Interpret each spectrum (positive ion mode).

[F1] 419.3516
81.0700 | 63.4% [C6H9+] / 95.0855 | 57.4% [C7H11+] / 105.0699 | 46.3% [C8H9+] / 107.0855 | 40.1% [C8H11+] / 109.1012 | 41.9% [C8H13+] / 119.0855 | 57.9% [C9H11+] / 121.1012 | 47.4% [C9H13+] / 161.1325 | 100.0% [C12H17+] / 162.1358 | 33.9% / 383.3307 | 38.5% [C27H43O+ (2 H2O lost)]
Interpretation: Ion C27H47O3+, likely [M+H]+ of C27H46O3; structure open. Elutes at 5.6 min.

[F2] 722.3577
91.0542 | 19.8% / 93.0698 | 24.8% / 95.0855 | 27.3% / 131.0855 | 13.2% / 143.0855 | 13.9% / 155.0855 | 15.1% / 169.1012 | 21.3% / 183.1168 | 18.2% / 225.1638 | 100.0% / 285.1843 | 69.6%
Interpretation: Tentative formulas, best first: C33H56NO16+ (100% of fragment height). If right, neutral C33H52O16, [M+NH4]+. If C33H56NO16+: peaks explained: 285.1843 C19H25O2+, 225.1638 C17H21+, 183.1168 C14H15+, 169.1012 C13H13+, 155.0855 C12H11+, 143.0855 C11H11+, 131.0855 C10H11+, 95.0855 C7H11+, 93.0698 C7H9+, 91.0542 C7H7+. Elutes at 5.7 min.

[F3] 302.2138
69.0701 | 23.0% [C5H9+] / 76.0395 | 23.6% [C2H6NO2+] / 81.0700 | 44.6% [C6H9+] / 83.0856 | 23.1% [C6H11+] / 95.0854 | 51.9% [C7H11+] / 109.1011 | 47.5% [C8H13+ (C8H19NO2S lost)] / 133.1011 | 24.2% / 165.1637 | 100.0% [C12H21+ (C4H11NO2S lost)] / 189.1636 | 67.0% [C14H21+ (C2H11NO2S lost)] / 207.1743 | 34.3% [C14H23O+ (C2H9NOS lost)]
Interpretation: Best ion formula, uncertain: C16H32NO2S+. Elutes at 5.7 min.

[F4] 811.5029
79.0543 | 25.5% [C6H7+] / 81.0336 | 19.9% [C5H5O+] / 81.0700 | 16.9% [C6H9+] / 89.0597 | 27.6% [C4H9O2+] / 91.0543 | 20.1% [C7H7+] / 93.0699 | 22.5% [C7H9+] / 95.0854 | 21.2% [C7H11+] / 105.0698 | 20.9% [C8H9+] / 131.0855 | 19.4% [C10H11+] / 811.5025 | 100.0% [C38H76NaO16+ (precursor)]
Interpretation: Tentatively CCCCCCCCCC(=O)OCCOCCOCCOCCOCCOCCOCCOCCOCCOCCOCCOCCOCCOCCO (C38H76O16, [M+Na]+). Likely class: Fatty Acyls. This ion alone may not settle the call. Elutes at 5.9 min.

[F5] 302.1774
55.0183 | 21.9% [C3H3O+] / 55.0547 | 17.0% [C4H7+] / 69.0701 | 21.7% [C5H9+] / 81.0700 | 16.3% [C6H9+] / 83.0856 | 44.0% [C6H11+] / 95.0854 | 14.3% [C7H11+] / 97.1011 | 34.5% [C7H13+] / 121.1011 | 15.0% [C9H13+ (C6H15NO3S lost)] / 181.1586 | 100.0% [C12H21O+ (C3H7NO2S lost)] / 199.1691 | 20.2% [C12H23O2+ (C3H5NOS lost)]
Interpretation: Ion C15H28NO3S+, likely [M+H]+ of C15H27NO3S; structure open. Elutes at 5.9 min.

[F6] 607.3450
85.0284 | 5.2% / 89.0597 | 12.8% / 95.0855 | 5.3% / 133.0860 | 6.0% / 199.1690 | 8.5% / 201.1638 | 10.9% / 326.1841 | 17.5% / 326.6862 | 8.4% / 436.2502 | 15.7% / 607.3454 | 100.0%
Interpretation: Small ions: 95.0855 C7H11+, 89.0597 C4H9O2+, 85.0284 C4H5O2+. Elutes at 5.9 min.

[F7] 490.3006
81.0699 | 48.3% [C6H9+] / 85.0284 | 52.7% [C4H5O2+] / 95.0854 | 53.9% [C7H11+] / 161.1324 | 53.7% [C12H17+] / 215.1794 | 76.8% [C16H23+] / 233.1898 | 100.0% [C16H25O+] / 293.2103 | 78.7% [C18H29O3+ (C6H15NO6 lost)] / 353.2321 | 70.1% [C20H33O5+ (C4H11NO4 lost)] / 402.1700 | 97.5% / 403.1654 | 61.4%
Interpretation: Ion C24H44NO9+, likely [M+NH4]+ of C24H40O9; structure open. Elutes at 5.8 min.

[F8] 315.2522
67.0545 | 33.8% [C5H7+] / 81.0700 | 65.2% [C6H9+] / 85.1012 | 48.8% [C6H13+] / 95.0854 | 54.3% [C7H11+] / 113.0960 | 60.9% [C7H13O+] / 121.1011 | 51.9% [C9H13+ (C9H22O4 lost)] / 139.1116 | 55.3% [C9H15O+ (C9H20O3 lost)] / 201.1482 | 42.5% [C11H21O3+ (C7H14O lost)] / 203.1275 | 37.8% [C10H19O4+ (C8H16 lost)] / 279.2312 | 100.0% [C18H31O2+ (2 H2O lost)]
Interpretation: Ion C18H35O4+, likely [M+H]+ of C18H34O4; structure open. Likely class: Fatty Acyls. Elutes at 5.8 min.

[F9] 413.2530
95.0855 | 38.2% [C7H11+] / 119.0854 | 51.9% [C9H11+] / 122.0269 | 100.0% / 133.1011 | 59.5% / 159.1168 | 46.2% [C12H15+] / 164.0375 | 46.4% / 175.1480 | 74.1% [C13H19+] / 215.1795 | 56.5% [C16H23+ (C6H14O7 lost)] / 371.1626 | 97.0% / 372.1659 | 42.8%
Interpretation: Ion C22H37O7+, likely [M+H]+ of C22H36O7; structure open. A better scan would help confirm this. Elutes at 5.7 min.

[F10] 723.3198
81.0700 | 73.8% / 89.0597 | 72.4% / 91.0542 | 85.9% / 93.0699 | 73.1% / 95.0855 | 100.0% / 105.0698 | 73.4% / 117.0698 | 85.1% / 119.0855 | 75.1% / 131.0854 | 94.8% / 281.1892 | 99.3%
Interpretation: Small ions: 131.0854 C10H11+, 119.0855 C9H11+, 117.0698 C9H9+, 105.0698 C8H9+, 95.0855 C7H11+, 93.0699 C7H9+, 91.0542 C7H7+, 89.0597 C4H9O2+, 81.0700 C6H9+. Tentative formulas, best first: C36H51O15+ (100% of fragment height); C29H56O18P+ (100% of fragment height); C34H52NaO15+ (100% of fragment height). Elutes at 5.7 min.

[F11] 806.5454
87.0441 | 2.8% / 89.0597 | 22.1% [C4H9O2+ (piece *CCOCCO)] / 133.0858 | 12.5% / 177.1120 | 2.7% / 199.1691 | 100.0% [C12H23O2+ (piece *CCOC(=O)CCCCCCCCC)] / 200.1724 | 5.5%
Interpretation: Likely CCCCCCCCCC(=O)OCCOCCOCCOCCOCCOCCOCCOCCOCCOCCOCCOCCOCCOCCO (C38H76O16, [M+NH4]+). Likely class: Fatty Acyls. Elutes at 5.9 min.
Candidates for C38H76O16 [M+NH4]+, with the chance of each: 73% CCCCCCCCCC(=O)OCCOCCOCCOCCOCCOCCOCCOCCOCCOCCOCCOCCOCCOCCO; 27% something else

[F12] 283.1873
67.0545 | 4.5% [C5H7+] / 81.0700 | 6.9% [C6H9+] / 85.0285 | 15.6% [C4H5O2+ (C10H23NaO2 lost)] / 89.0597 | 17.6% / 93.0699 | 4.5% [C7H9+ (C7H19NaO4 lost)] / 95.0855 | 8.8% [C7H11+ (C7H17NaO4 lost)] / 109.1011 | 5.5% [C8H13+ (C6H15NaO4 lost)] / 133.0858 | 6.8% / 195.1378 | 9.5% [C12H19O2+ (C2H9NaO2 lost)] / 283.1874 | 100.0% [C14H28NaO4+ (precursor)]
Interpretation: Ion C14H28NaO4+, likely [M+Na]+ of C14H28O4; structure open. Elutes at 5.8 min.

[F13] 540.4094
57.0339 | 100.0% [C3H5O+] / 59.0496 | 30.6% [C3H7O+] / 81.0700 | 7.4% [C6H9+] / 89.0597 | 4.3% [C4H9O2+] / 99.0804 | 20.7% [C6H11O+] / 101.0961 | 5.6% [C6H13O+] / 115.0753 | 18.1% [C6H11O2+] / 117.0909 | 7.7% [C6H13O2+] / 157.1223 | 48.4% [C9H17O2+] / 215.1639 | 4.2% [C12H23O3+]
Interpretation: Ion C27H58NO9+, likely [M+NH4]+ of C27H54O9; structure open. Likely class: Organooxygen compounds. Elutes at 5.8 min.
Candidates for C27H54O9 [M+NH4]+, with the chance of each: 19% C=CCOCC(C)OCC(C)OCC(C)OCC(C)OCC(C)OCC(C)OCC(C)OCC(C)O (in silico); 3% C=CCOC(C)COC(C)COC(C)COC(C)COC(C)COC(C)COC(C)COC(C)CO (in silico); 78% something else

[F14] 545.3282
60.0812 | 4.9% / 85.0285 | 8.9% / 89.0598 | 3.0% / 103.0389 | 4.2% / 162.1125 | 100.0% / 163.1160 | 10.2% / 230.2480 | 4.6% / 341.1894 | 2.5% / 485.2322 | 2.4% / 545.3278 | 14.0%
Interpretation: Best ion formula, uncertain: C26H50NaO10+. This ion alone may not settle the call. Much of the strong signal is not assigned to this ion. Elutes at 5.6 min.

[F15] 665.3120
81.0700 | 47.5% [C6H9+] / 89.0597 | 56.2% [C4H9O2+] / 91.0542 | 44.4% [C7H7+] / 117.0698 | 45.7% [C9H9+] / 119.0856 | 51.5% [C9H11+] / 131.0854 | 54.1% [C10H11+] / 145.1012 | 45.3% [C11H13+] / 425.2293 | 44.3% [C24H34NaO5+] / 605.2932 | 48.7% [C30H46NaO11+ (C2H4O2 lost)] / 665.3143 | 100.0% [C32H50NaO13+ (precursor)]
Interpretation: Ion C32H50NaO13+, likely [M+Na]+ of C32H50O13; structure open. This ion alone may not settle the call. Elutes at 5.9 min.

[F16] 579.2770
93.0699 | 27.2% [C7H9+] / 119.0855 | 34.7% [C9H11+] / 131.0855 | 37.8% [C10H11+] / 145.1012 | 31.1% [C11H13+] / 173.1326 | 28.1% [C13H17+] / 339.1931 | 33.1% [C20H28NaO3+] / 399.2144 | 37.8% [C22H32NaO5+ (C6H12O6 lost)] / 459.2352 | 46.6% [C24H36NaO7+ (C4H8O4 lost)] / 519.2564 | 58.2% [C26H40NaO9+ (C2H4O2 lost)] / 579.2772 | 100.0% [C28H44NaO11+ (precursor)]
Interpretation: Best ion formula, uncertain: C28H44NaO11+. Elutes at 5.7 min.

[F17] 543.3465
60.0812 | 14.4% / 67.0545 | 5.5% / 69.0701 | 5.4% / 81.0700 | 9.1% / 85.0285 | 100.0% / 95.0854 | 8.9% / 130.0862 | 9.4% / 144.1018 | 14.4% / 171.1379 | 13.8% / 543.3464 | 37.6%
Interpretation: Small ions: 171.1379 C10H19O2+, 144.1018 C7H14NO2+, 130.0862 C6H12NO2+, 95.0854 C7H11+, 85.0285 C4H5O2+, 81.0700 C6H9+, 69.0701 C5H9+, 67.0545 C5H7+, 60.0812 C3H10N+. Tentative formulas, best first: C28H51N2O6S+ (100% of fragment height). Elutes at 5.7 min.

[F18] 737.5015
67.0545 | 3.9% [C5H7+] / 79.0544 | 5.0% [C6H7+] / 87.0442 | 4.8% [C4H7O2+] / 89.0597 | 11.0% [C4H9O2+ (piece *COC(C)CO)] / 91.0543 | 4.3% [C7H7+] / 93.0700 | 5.1% [C7H9+] / 95.0854 | 5.2% [C7H11+] / 105.0697 | 4.0% [C8H9+] / 133.0858 | 4.5% / 737.5039 | 100.0% [C36H74NaO13+ (precursor)]
Interpretation: Likely PPG (12), CC(O)COC(C)COC(C)COC(C)COC(C)COC(C)COC(C)COC(C)COC(C)COC(C)COC(C)COC(C)CO (C36H74O13, [M+Na]+). Likely class: Organooxygen compounds. This ion alone may not settle the call. Elutes at 5.8 min.

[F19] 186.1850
57.0703 | 18.0% [C4H9+ (C7H15NO lost)] / 69.0701 | 5.4% [C5H9+ (C6H15NO lost)] / 71.0858 | 13.8% [C5H11+ (C6H13NO lost)] / 74.0602 | 29.8% [C3H8NO+ (C8H16 lost)] / 84.0444 | 12.1% / 86.0965 | 5.2% [C5H12N+ (C6H12O lost)] / 126.0549 | 27.0% / 128.1069 | 6.1% [C7H14NO+ (C4H10 lost)] / 145.1335 | 8.2% / 186.1852 | 100.0% [C11H24NO+ (precursor)]
Interpretation: Ion C11H24NO+, likely [M+H]+ of C11H23NO; structure open. Elutes at 5.7 min.

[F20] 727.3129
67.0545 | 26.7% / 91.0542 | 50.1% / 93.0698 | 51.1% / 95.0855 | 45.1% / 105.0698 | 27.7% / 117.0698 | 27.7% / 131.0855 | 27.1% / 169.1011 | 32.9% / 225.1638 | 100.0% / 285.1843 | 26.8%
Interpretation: Tentative formulas, best first: C30H51N2O18+ (100% of fragment height). If C30H51N2O18+: main product ions: 285.1843 C19H25O2+, 225.1638 C17H21+, 169.1011 C13H13+, 131.0855 C10H11+, 117.0698 C9H9+, 105.0698 C8H9+, 95.0855 C7H11+, 93.0698 C7H9+, 91.0542 C7H7+, 67.0545 C5H7+. Elutes at 5.7 min.

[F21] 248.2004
57.0703 | 15.4% [C4H9+ (C12H17NO lost)] / 67.0545 | 3.7% / 81.0699 | 3.7% / 85.0285 | 7.6% / 105.0698 | 100.0% [C8H9+ (C8H17NO lost)] / 106.0731 | 3.5% / 122.0964 | 79.1% [C8H12N+ (C8H14O lost)] / 127.1117 | 4.4% [C8H15O+ (C8H11N lost)] / 184.9690 | 3.9% / 248.2006 | 39.3% [C16H26NO+ (precursor)]
Interpretation: Tentatively N-(2-phenylethyl)octanamide, CCCCCCCC(=O)NCCc1ccccc1 (C16H25NO, [M+H]+). Likely class: Fatty Acyls. Elutes at 5.9 min.
Candidates for C16H25NO [M+H]+, with the chance of each: 56% N-(2-phenylethyl)octanamide, CCCCCCCC(=O)NCCc1ccccc1; 44% something else

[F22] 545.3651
81.0700 | 2.3% [C6H9+] / 85.0285 | 12.2% [C4H5O2+] / 87.0441 | 2.7% [C4H7O2+] / 89.0597 | 4.9% [C4H9O2+] / 133.0857 | 2.3% / 199.1690 | 2.5% [C12H23O2+] / 227.2005 | 5.4% [C14H27O2+] / 401.1665 | 2.3% / 503.3188 | 5.4% [C24H48NaO9+ (C3H6 lost)] / 545.3660 | 100.0% [C27H54NaO9+ (precursor)]
Interpretation: Best ion formula, uncertain: C27H54NaO9+. This ion alone may not settle the call. Elutes at 5.8 min.

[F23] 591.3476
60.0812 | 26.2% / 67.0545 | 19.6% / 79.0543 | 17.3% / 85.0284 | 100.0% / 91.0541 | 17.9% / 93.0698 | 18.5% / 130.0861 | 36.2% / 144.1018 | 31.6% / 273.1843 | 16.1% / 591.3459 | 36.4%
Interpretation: Small ions: 144.1018 C7H14NO2+, 130.0861 C6H12NO2+, 93.0698 C7H9+, 91.0541 C7H7+, 85.0284 C4H5O2+, 79.0543 C6H7+, 67.0545 C5H7+, 60.0812 C3H10N+. Tentative formulas, best first: C28H51N2O11+ (100% of fragment height). Elutes at 5.8 min.

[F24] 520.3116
81.0701 | 56.2% [C6H9+] / 89.0597 | 100.0% [C4H9O2+] / 95.0854 | 67.4% [C7H11+] / 109.1011 | 49.8% [C8H13+] / 119.0855 | 54.0% [C9H11+] / 121.1012 | 57.0% [C9H13+] / 135.1168 | 50.0% [C10H15+] / 175.1481 | 73.8% [C13H19+] / 199.1329 | 92.1% [C11H19O3+] / 264.2680 | 70.8% [C18H34N+]
Interpretation: Best ion formula, uncertain: C25H46NO10+. A better scan would help confirm this. Elutes at 5.7 min.

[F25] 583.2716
93.0698 | 50.7% [C7H9+] / 119.0855 | 56.1% [C9H11+] / 131.0854 | 62.6% [C10H11+] / 145.1011 | 78.3% [C11H13+] / 159.1168 | 59.1% [C12H15+] / 201.1636 | 79.5% [C15H21+] / 403.2083 | 56.6% [C21H32NaO6+ (C6H12O6 lost)] / 463.2284 | 52.5% [C23H36NaO8+ (C4H8O4 lost)] / 523.2498 | 72.2% [C25H40NaO10+ (C2H4O2 lost)] / 583.2700 | 100.0% [C27H44NaO12+ (precursor)]
Interpretation: Ion C27H44NaO12+, likely [M+Na]+ of C27H44O12; structure open. This ion alone may not settle the call. Elutes at 5.8 min.

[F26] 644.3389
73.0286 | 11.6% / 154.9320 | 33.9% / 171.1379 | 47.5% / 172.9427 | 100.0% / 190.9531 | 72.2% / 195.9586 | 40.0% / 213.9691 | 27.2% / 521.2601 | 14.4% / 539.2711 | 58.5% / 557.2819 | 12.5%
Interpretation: Small ions: 171.1379 C10H19O2+, 73.0286 C3H5O2+. Elutes at 5.7 min.

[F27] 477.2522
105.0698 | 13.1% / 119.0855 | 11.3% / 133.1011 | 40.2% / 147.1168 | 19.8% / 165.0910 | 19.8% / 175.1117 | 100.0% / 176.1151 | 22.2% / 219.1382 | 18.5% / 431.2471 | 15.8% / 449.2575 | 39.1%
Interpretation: Mass differences fit CO to 449.2575, CH2O2 to 431.2471. Small ions: 147.1168 C11H15+, 119.0855 C9H11+, 105.0698 C8H9+. Tentative formulas, best first: C24H37N4O4S+ (100% of fragment height); C32H33N2O2+ (94% of fragment height). Elutes at 5.6 min.

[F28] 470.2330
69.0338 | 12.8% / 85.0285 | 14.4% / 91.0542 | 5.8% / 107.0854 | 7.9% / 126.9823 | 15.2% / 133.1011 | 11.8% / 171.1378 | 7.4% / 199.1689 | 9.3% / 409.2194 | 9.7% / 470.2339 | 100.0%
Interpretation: Small ions: 171.1378 C10H19O2+, 107.0854 C8H11+, 91.0542 C7H7+, 85.0285 C4H5O2+, 69.0338 C4H5O+. Elutes at 5.8 min.

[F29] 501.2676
81.0700 | 32.8% [C6H9+] / 85.0285 | 44.6% [C4H5O2+] / 93.0698 | 34.0% [C7H9+] / 95.0854 | 39.7% [C7H11+] / 117.0698 | 45.4% [C9H9+] / 119.0854 | 39.8% [C9H11+] / 131.0854 | 59.7% [C10H11+] / 145.1011 | 81.7% [C11H13+] / 159.1168 | 56.3% [C12H15+] / 201.1635 | 100.0% [C15H21+]
Interpretation: Best ion formula, uncertain: C25H41O10+. Elutes at 5.8 min.

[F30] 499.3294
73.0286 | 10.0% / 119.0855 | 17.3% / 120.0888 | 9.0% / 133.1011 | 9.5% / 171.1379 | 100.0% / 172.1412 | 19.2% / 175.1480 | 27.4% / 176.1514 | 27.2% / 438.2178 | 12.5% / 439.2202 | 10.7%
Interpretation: Ion C23H48NO10+, likely [M+NH4]+ of C23H44O10; structure open. What was isolated is the M+1 isotope of that ion. Elutes at 5.7 min.

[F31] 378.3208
69.0338 | 16.2% [C4H5O+] / 79.0544 | 12.0% [C6H7+] / 81.0700 | 12.6% [C6H9+] / 85.0649 | 14.3% [C5H9O+] / 107.0854 | 23.5% [C8H11+] / 125.0961 | 10.6% [C8H13O+] / 185.1172 | 26.3% [C10H17O3+ (C10H27NO2 lost)] / 245.1381 | 9.6% / 286.2735 | 30.2% [C17H36NO2+ (C3H8O3 lost)] / 378.3212 | 100.0% [C20H44NO5+ (precursor)]
Interpretation: Best ion formula, uncertain: C20H44NO5+. Elutes at 5.6 min.

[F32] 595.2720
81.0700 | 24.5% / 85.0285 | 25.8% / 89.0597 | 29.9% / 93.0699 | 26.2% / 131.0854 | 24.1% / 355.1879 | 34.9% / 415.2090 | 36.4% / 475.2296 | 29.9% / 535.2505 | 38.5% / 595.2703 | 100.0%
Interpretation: Mass differences fit C2H4O2 to 535.2505, C6H12O6 to 415.2090. Small ions: 131.0854 C10H11+, 93.0699 C7H9+, 89.0597 C4H9O2+, 85.0285 C4H5O2+, 81.0700 C6H9+. Elutes at 5.8 min.

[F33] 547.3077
81.0701 | 4.9% [C6H9+] / 85.0286 | 4.8% [C4H5O2+] / 89.0597 | 6.8% [C4H9O2+] / 95.0855 | 5.8% [C7H11+] / 133.1010 | 6.4% / 213.1637 | 5.1% [C16H21+] / 231.1743 | 12.7% [C16H23O+] / 291.1945 | 5.2% [C18H27O3+] / 351.2167 | 13.3% / 547.3084 | 100.0% [C25H48NaO11+ (precursor)]
Interpretation: Ion C25H48NaO11+, likely [M+Na]+ of C25H48O11; structure open. This ion alone may not settle the call. Elutes at 5.7 min.

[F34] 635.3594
89.0597 | 19.7% [C4H9O2+] / 93.0699 | 18.2% [C7H9+] / 105.0698 | 17.9% [C8H9+] / 131.0855 | 25.8% [C10H11+] / 143.0855 | 33.1% [C11H11+] / 157.1012 | 32.1% [C12H13+] / 199.1480 | 99.0% [C15H19+] / 257.1898 | 28.0% [C18H25O+] / 259.1691 | 29.8% [C17H23O2+] / 635.3613 | 100.0% [C29H56NaO13+ (precursor)]
Interpretation: Ion C29H56NaO13+, likely [M+Na]+ of C29H56O13; structure open. This ion alone may not settle the call. Elutes at 5.7 min.

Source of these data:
Source: Homo sapiens
Mass spectrometer: Q Exactive
Study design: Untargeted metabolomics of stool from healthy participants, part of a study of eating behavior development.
Method: C18 RP-UHPLC, Q Exactive, positive mode
Extract: ethanol-water (9:1)
Clinical group: healthy
Material: stool
Dataset: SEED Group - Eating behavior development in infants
